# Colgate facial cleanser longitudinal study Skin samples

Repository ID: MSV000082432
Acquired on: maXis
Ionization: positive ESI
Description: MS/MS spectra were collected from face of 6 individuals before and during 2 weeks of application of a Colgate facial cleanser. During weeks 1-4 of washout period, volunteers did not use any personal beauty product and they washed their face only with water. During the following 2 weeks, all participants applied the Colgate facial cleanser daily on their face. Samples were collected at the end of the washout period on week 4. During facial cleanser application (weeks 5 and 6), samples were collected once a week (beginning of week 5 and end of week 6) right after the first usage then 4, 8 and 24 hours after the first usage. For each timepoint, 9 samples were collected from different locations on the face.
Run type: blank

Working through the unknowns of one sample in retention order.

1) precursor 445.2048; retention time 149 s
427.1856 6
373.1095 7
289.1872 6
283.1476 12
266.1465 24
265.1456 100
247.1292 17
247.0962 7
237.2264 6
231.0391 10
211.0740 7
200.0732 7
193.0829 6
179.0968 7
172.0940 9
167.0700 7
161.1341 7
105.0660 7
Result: C21H33O10+; most likely C21H32O10 as [M+H]+. No structure assigned.

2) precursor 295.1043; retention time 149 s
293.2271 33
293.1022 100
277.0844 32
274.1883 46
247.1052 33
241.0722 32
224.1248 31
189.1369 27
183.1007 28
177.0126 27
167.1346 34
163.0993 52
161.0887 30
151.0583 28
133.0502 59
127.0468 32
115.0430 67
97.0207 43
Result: Losses from the precursor: 3 H2O to 241.0722, C6H10O5 to 133.0502, C6H12O6 to 115.0430.

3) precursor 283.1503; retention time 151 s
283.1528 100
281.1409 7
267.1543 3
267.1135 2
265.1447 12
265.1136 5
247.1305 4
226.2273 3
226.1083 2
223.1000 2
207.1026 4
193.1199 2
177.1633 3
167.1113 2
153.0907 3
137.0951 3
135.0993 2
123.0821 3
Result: Losses from the precursor: 2 H2O to 247.1305.

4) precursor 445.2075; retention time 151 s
266.1456 14
265.1422 100 C15H21O4+
247.1334 12 C15H19O3+
235.1328 3
217.1252 3
211.1087 4
199.1109 4
193.0901 5
Result: C21H33O10+; most likely C21H32O10 as [M+H]+. No structure assigned. This scan alone may not settle the call. (p = 0.78).
Structure candidates for C21H32O10 [M+H]+, most likely first: dihydrophaseic acid 4-O-glucoside, CC(C=CC1(O)C2(C)COC1(C)CC(OC1OC(CO)C(O)C(O)C1O)C2)=CC(=O)O: 0.38 | none of these: 0.62

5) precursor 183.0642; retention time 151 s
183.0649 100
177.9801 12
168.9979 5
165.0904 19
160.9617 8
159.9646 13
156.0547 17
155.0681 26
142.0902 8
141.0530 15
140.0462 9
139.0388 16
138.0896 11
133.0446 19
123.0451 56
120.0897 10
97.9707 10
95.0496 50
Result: Tentatively Syringaldehyde, COc1cc(C=O)cc(OC)c1O or a related isomer (C9H10O4, [M+H]+).

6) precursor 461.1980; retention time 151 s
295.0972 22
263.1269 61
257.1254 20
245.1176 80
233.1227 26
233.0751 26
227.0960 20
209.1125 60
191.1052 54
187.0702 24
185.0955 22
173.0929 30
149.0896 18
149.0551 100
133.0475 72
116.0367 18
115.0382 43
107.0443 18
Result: Ion formula C21H33O11+; adduct and structure open. This scan alone may not settle the call. Much of the strong signal is not assigned to this ion.

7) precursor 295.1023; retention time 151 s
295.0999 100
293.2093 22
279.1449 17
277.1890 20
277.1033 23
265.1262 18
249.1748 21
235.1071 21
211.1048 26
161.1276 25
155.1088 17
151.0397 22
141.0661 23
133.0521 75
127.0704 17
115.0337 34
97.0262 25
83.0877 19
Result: Best ion formula, uncertain: C11H19O9+. This scan alone may not settle the call. Much of the strong signal is not assigned to this ion.

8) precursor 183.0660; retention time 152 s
183.0643 100 C9H11O4+ precursor
181.0065 1
170.0558 8
159.9681 19
155.0694 29 C8H11O3+ (CO lost)
140.0463 8
125.0621 6
124.0479 7
123.0757 5
123.0432 27 C7H7O2+ (C2H4O2 lost)
119.0865 4
95.0517 9
Result: Tentatively Syringaldehyde, COc1cc(C=O)cc(OC)c1O (C9H10O4, [M+H]+). Class: Phenols. (p = 0.68).
Structure candidates for C9H10O4 [M+H]+, most likely first: Syringaldehyde, COc1cc(C=O)cc(OC)c1O: 0.68 | none of these: 0.32

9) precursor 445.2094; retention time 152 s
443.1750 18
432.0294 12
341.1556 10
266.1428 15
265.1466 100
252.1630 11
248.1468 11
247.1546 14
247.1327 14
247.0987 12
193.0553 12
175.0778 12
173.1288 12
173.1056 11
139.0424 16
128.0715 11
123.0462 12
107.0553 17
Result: Ion formula C21H33O10+; adduct and structure open. This scan alone may not settle the call. Much of the strong signal is not assigned to this ion.

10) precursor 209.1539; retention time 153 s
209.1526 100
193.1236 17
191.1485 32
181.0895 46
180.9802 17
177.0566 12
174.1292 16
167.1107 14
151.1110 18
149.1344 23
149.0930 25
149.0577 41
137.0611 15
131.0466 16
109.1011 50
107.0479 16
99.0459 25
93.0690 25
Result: C13H21O2+; most likely C13H20O2 as [M+H]+. No structure assigned.

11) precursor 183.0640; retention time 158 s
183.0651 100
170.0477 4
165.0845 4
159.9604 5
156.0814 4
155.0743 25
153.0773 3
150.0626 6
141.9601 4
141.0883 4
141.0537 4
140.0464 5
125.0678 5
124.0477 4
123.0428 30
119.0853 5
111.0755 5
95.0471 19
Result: Tentatively Syringaldehyde, COc1cc(C=O)cc(OC)c1O or a related isomer (C9H10O4, [M+H]+).

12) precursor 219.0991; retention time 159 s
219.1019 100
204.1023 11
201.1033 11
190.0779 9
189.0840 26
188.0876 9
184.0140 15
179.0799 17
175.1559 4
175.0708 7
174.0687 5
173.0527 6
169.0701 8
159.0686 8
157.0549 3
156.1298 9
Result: Ion formula C13H15O3+; adduct and structure open. This scan alone may not settle the call.

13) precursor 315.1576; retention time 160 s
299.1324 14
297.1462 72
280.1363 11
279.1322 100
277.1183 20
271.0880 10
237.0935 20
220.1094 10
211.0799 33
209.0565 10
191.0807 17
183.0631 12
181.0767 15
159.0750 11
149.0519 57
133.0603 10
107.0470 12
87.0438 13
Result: Best ion formula, uncertain: C19H23O4+. Much of the strong signal is not assigned to this ion.

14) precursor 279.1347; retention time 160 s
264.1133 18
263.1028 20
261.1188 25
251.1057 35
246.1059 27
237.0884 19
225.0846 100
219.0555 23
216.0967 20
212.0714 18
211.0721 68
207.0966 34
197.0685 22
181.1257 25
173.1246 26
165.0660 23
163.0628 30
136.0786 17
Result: Losses from the precursor: C3H6 to 237.0884, C5H8 to 211.0721.

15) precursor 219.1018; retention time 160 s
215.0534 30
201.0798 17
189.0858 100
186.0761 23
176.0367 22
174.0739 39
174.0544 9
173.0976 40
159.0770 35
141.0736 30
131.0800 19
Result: Losses from the precursor: CH2O2 to 173.0976.

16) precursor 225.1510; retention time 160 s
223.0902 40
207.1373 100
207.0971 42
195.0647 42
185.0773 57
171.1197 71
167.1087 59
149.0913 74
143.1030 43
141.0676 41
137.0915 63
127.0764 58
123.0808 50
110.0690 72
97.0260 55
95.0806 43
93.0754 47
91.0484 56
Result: Losses from the precursor: 3 H2O to 171.1197. Fragments with one fitting formula: 127.0764 C7H11O2+.

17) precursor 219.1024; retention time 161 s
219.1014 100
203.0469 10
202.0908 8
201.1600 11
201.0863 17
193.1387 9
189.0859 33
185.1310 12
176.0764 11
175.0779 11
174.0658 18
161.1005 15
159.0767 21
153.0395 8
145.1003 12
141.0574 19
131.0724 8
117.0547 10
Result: Ion formula C13H15O3+; adduct and structure open. This scan alone may not settle the call. Much of the strong signal is not assigned to this ion.

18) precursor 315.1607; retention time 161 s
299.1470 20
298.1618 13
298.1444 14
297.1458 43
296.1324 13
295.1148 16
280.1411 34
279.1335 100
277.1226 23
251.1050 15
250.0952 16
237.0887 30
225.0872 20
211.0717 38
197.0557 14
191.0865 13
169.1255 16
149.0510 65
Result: Ion formula C19H23O4+; adduct and structure open. This scan alone may not settle the call. Much of the strong signal is not assigned to this ion.

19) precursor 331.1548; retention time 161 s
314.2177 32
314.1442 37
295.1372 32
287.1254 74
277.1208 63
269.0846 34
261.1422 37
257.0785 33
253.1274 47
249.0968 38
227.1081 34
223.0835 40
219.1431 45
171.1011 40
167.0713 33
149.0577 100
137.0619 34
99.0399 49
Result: Best ion formula, uncertain: C19H23O5+. This scan alone may not settle the call. Much of the strong signal is not assigned to this ion.

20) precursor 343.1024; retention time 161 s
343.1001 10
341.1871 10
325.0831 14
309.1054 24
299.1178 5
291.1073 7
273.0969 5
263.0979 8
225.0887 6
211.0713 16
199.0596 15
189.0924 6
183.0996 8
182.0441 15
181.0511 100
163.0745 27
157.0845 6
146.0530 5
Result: Best ion formula, uncertain: C15H19O9+.

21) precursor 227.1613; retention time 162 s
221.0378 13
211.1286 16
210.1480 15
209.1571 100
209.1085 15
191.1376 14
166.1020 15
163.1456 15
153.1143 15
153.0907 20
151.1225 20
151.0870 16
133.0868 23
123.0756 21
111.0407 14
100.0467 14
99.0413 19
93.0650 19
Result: Losses from the precursor: CH2O2 + H2O to 163.1456. Fragments with one fitting formula: 151.1225 C9H15N2+.

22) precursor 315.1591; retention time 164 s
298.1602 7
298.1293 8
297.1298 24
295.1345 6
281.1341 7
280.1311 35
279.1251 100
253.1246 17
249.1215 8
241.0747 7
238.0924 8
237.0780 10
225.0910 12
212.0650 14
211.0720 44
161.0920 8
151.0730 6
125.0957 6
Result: Best ion formula, uncertain: C19H23O4+. This scan alone may not settle the call. Much of the strong signal is not assigned to this ion.

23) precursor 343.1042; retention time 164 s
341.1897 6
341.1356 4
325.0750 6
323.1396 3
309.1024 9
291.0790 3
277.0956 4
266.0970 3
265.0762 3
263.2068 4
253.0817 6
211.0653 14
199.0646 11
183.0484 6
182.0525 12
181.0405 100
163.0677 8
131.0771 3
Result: Best ion formula, uncertain: C15H19O9+. This scan alone may not settle the call. Much of the strong signal is not assigned to this ion.

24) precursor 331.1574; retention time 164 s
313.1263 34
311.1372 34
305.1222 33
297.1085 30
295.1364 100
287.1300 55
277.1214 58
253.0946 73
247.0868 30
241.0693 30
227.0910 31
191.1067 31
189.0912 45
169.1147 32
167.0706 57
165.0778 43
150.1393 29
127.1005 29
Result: Losses from the precursor: 2 H2O to 295.1364.

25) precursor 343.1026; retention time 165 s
341.1940 4
341.1466 4
326.0874 5
325.0797 10
199.0555 12
182.0446 7
181.0487 100 C9H9O4+
163.0701 13
Result: C15H19O9+; most likely C15H18O9 as [M+H]+. No structure assigned. This scan alone may not settle the call. (p = 0.74)
